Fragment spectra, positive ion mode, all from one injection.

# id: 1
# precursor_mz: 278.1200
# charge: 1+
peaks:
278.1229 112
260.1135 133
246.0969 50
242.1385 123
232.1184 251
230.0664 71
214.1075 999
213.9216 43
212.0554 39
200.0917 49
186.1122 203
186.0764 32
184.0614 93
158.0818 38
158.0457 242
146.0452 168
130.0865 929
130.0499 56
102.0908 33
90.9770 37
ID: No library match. No confident formula. Observed at 251 s.

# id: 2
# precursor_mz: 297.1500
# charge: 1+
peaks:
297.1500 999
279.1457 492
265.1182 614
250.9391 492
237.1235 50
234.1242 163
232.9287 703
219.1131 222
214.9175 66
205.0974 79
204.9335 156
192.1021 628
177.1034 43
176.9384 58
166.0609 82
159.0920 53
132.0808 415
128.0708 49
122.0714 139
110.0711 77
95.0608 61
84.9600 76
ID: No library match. No confident formula. Low-mass fragments fit 110.0711 C5H8N3+, 95.0608 C5H7N2+. Observed at 256 s.

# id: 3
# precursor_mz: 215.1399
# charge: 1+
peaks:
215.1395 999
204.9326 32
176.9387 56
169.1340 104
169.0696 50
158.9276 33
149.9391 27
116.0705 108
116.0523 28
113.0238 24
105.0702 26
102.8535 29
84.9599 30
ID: Best ion formula, uncertain: C10H19N2O3+. Observed at 233 s.

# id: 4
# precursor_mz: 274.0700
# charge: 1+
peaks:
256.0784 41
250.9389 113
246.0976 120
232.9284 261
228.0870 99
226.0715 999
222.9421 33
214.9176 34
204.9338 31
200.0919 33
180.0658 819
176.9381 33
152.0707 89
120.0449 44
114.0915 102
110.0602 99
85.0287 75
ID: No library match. Formula candidates: C14H12NO5+, score 0.45. Low-mass fragments fit 85.0287 C4H5O2+. Observed at 243 s.

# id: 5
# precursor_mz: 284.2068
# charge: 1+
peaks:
239.1492 999 [C10H23O6+ (loss of C2H7N)]
177.1123 53
167.1074 31
158.1172 33
133.0862 497 [C6H13O3+]
111.0441 31
89.0599 535 [C4H9O2+]
ID: Tentatively 3,6,9,12,15-Pentaoxaheptadecan-1-ol, CCOCCOCCOCCOCCOCCO (C12H26O6, [M+NH4]+). Confidence 0.54. Observed at 267 s.
Ranked candidates for C12H26O6 [M+NH4]+: 3,6,9,12,15-Pentaoxaheptadecan-1-ol, CCOCCOCCOCCOCCOCCO: 54%; none of these: 46%

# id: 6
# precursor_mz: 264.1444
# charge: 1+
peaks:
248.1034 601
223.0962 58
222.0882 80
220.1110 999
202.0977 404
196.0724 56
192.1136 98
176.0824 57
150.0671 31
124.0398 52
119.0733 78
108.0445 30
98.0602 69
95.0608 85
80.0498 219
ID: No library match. No confident formula. Low-mass fragments fit 95.0608 C5H7N2+. Observed at 248 s.

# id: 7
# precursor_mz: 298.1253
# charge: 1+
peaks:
298.1259 999 [precursor]
280.1489 43
280.1192 32
266.1000 404 [C11H17NNaO5+ (loss of CH4O)]
193.1050 82
190.8750 19
178.0859 31 [C10H12NO2+]
167.0315 34 [C6H8NaO4+]
165.8757 22
163.1125 18 [C11H15O+]
132.0808 98 [C9H10N+]
123.9973 19
122.0578 79 [C5H9NNaO+]
116.0705 110 [C5H10NO2+]
ID: Best ion formula, uncertain: C12H21NNaO6+. Confidence 0.52. Observed at 252 s.

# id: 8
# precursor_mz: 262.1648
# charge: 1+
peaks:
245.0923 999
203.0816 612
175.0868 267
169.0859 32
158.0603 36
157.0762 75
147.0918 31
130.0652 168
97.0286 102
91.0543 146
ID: Best ion formula, uncertain: C12H24NO5+. This scan alone may not settle the call. Some main peaks are unassigned, so the spectrum may be mixed. Observed at 265 s.

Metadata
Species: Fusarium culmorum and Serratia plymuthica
Acquired on: Q-Exactive
Preparation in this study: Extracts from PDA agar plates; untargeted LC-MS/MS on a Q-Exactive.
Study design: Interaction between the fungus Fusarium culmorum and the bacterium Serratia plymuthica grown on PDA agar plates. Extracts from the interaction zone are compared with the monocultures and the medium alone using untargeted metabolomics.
Treatment: co-culture interaction zone
Medium: PDA agar
Data set: Fusarium - Serratia Interaction
MassIVE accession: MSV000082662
